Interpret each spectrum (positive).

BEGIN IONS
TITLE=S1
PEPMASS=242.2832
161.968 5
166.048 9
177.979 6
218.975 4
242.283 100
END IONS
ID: Tentative composition C16H36N+. Eluted at 729 s.

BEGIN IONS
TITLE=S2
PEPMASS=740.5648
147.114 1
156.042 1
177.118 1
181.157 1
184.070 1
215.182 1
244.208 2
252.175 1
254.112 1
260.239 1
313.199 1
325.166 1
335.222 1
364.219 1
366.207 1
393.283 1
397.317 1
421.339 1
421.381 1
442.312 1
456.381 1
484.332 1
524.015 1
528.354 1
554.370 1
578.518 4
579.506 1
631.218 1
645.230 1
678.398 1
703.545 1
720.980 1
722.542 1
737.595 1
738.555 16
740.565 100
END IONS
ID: Tentative composition C40H79NNaO9+. Eluted at 727 s.

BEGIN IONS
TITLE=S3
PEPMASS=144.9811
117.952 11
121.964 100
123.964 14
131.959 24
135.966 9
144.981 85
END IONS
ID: Likely inorganic or metal-containing ion. Eluted at 730 s.

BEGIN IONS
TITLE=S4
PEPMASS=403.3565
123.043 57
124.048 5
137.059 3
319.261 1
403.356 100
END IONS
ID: Likely formula C27H46O2 ([M+H]+, ion C27H47O2+). Eluted at 733 s.
Ranked candidates for C27H46O2 [M+H]+: CCCCCCCCCCCCCCCCCCCCCC1=CC(=O)C=CC1=O (in silico): 14%; 2-henicos-1-enylbenzene-1,3-diol, CCCCCCCCCCCCCCCCCCCC=Cc1c(O)cccc1O: 6%; other: 80%

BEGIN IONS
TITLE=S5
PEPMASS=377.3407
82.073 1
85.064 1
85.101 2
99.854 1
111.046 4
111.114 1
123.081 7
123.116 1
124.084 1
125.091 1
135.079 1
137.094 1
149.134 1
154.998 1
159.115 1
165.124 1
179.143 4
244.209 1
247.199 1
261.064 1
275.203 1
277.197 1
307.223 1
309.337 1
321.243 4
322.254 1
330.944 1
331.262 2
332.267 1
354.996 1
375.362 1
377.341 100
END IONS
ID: Likely formula C25H44O2 ([M+H]+, ion C25H45O2+). Eluted at 730 s.

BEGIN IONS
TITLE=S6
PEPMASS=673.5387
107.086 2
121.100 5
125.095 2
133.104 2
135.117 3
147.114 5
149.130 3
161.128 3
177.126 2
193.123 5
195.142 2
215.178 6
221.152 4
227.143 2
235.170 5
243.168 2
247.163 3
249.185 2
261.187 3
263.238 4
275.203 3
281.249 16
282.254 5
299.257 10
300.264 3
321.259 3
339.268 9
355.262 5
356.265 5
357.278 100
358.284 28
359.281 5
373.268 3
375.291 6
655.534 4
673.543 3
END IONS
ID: Likely CCCCCCCCC=CCCCCCCCC(=O)OC1CCC2(C)C(C1)CC(O)C1C2CC(O)C2(C)C(C(C)CCC(=O)O)CCC12 or a close isomer (C42H72O6, [M+H]+). Likely class: Steroids and steroid derivatives. Eluted at 727 s.

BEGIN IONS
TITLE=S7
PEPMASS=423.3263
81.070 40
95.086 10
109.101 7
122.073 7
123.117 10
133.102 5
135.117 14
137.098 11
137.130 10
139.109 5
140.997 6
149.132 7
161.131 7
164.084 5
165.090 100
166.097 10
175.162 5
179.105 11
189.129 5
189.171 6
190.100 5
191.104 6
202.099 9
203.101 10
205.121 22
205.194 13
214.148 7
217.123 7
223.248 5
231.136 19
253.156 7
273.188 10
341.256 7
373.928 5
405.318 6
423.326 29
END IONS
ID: Tentative composition C29H43O2+. Likely class: Prenol lipids. Eluted at 730 s.
Ranked candidates: Vatiquinone, CC(C)=CCCC(C)=CCCC(C)=CCCC(C)(O)CCC1=C(C)C(=O)C(C)=C(C)C1=O as [M+H-H2O]+: 25%; CC(C)=CCCC(C)=CC=CC(C)=CCCC1(C)CCc2c(C)c(O)c(C)c(C)c2O1 as [M+H]+: 17%; other: 58%

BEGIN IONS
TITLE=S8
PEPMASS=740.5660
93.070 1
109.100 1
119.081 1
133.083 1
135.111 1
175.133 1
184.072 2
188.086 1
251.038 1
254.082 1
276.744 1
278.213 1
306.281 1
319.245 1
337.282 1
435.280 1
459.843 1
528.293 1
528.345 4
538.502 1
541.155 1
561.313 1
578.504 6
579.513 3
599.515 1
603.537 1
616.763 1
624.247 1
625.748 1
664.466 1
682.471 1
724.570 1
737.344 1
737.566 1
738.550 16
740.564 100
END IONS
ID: Tentative composition C40H79NNaO9+. Another ion of the same compound would help confirm this. Eluted at 726 s.

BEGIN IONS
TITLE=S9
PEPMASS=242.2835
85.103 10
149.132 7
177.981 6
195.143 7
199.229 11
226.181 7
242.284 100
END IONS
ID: The ion is C16H36N+. Eluted at 726 s.

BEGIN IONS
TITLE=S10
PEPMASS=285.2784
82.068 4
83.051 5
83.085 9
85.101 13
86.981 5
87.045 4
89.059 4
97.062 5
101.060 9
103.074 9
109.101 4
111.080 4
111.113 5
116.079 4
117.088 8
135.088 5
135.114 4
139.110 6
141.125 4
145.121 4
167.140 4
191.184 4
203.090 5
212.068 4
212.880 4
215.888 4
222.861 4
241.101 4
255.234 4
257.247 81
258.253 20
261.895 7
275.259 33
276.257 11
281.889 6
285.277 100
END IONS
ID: Likely ethyl hexadecanoate, CCCCCCCCCCCCCCCC(=O)OCC or a close isomer (C18H36O2, [M+H]+). Likely class: Fatty Acyls. Eluted at 732 s.
Ranked candidates for C18H36O2 [M+H]+: ethyl hexadecanoate, CCCCCCCCCCCCCCCC(=O)OCC: 35%; stearic acid, CCCCCCCCCCCCCCCCCC(=O)O: 12%; Palmityl acetate, CCCCCCCCCCCCCCCCOC(C)=O: 3%; other: 50%

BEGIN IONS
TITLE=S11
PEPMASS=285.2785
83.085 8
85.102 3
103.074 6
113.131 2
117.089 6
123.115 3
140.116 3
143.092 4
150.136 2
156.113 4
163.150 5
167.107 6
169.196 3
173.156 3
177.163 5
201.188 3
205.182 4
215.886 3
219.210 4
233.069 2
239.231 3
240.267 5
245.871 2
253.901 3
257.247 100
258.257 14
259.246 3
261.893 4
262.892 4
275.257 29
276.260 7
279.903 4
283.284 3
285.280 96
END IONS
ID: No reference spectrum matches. Formula candidates: C18H37O2+ 0.20. Losses from the precursor: C2H4 to 257.247. Low-mass fragments fit 83.085 C6H11+. Eluted at 731 s.

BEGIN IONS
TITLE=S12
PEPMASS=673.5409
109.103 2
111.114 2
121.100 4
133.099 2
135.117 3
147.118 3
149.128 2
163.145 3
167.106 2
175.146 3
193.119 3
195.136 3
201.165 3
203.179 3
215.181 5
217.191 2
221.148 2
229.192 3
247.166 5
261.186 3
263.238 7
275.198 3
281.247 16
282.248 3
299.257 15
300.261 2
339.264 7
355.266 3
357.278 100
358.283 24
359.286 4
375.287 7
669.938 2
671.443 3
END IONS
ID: Tentatively CCCCCCCCC=CCCCCCCCC(=O)OC1CCC2(C)C(C1)CC(O)C1C2CC(O)C2(C)C(C(C)CCC(=O)O)CCC12 or a related isomer (C42H72O6, [M+H]+). A better scan would help confirm this. Eluted at 726 s.

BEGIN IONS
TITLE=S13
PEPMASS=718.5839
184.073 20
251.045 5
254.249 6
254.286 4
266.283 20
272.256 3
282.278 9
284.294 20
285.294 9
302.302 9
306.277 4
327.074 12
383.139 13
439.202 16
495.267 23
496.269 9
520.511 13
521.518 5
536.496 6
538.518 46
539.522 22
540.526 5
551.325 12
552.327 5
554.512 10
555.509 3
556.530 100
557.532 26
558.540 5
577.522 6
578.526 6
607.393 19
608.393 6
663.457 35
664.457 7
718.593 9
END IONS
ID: Tentative composition C40H80NO9+. A better scan would help confirm this. Eluted at 723 s.

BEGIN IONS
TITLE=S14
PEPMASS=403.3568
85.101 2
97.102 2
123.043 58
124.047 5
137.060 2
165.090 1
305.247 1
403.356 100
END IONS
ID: Tentative composition C27H47O2+. A better scan would help confirm this. Eluted at 732 s.

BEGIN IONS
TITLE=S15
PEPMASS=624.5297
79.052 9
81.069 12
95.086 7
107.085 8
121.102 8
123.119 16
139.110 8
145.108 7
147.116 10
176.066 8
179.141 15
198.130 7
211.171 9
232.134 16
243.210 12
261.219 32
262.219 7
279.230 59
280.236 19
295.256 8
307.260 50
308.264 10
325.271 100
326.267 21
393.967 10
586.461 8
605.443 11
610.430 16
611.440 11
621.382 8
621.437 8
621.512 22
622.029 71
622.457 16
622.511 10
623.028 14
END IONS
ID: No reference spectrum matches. No formula scored well. Low-mass fragments fit 147.116 C11H15+, 107.085 C8H11+, 81.069 C6H9+. Eluted at 724 s.

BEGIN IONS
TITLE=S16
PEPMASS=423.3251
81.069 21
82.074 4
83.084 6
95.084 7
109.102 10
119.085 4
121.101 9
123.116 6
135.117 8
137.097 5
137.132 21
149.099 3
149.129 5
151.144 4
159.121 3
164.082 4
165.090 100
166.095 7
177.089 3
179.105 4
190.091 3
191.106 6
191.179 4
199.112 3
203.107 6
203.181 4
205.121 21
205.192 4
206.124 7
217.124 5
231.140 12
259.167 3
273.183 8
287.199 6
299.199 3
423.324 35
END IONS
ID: Tentative composition C29H43O2+. Likely class: Prenol lipids. Eluted at 731 s.
Ranked candidates: Vatiquinone, CC(C)=CCCC(C)=CCCC(C)=CCCC(C)(O)CCC1=C(C)C(=O)C(C)=C(C)C1=O as [M+H-H2O]+: 25%; CC(C)=CCCC(C)=CC=CC(C)=CCCC1(C)CCc2c(C)c(O)c(C)c(C)c2O1 as [M+H]+: 17%; other: 58%

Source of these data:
Organism or sample type: Mus musculus
Instrument: Bruker impact HD (Q-TOF)
Preparation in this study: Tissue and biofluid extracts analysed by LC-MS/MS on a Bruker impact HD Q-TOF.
Time: embryonic day 17.5
Title: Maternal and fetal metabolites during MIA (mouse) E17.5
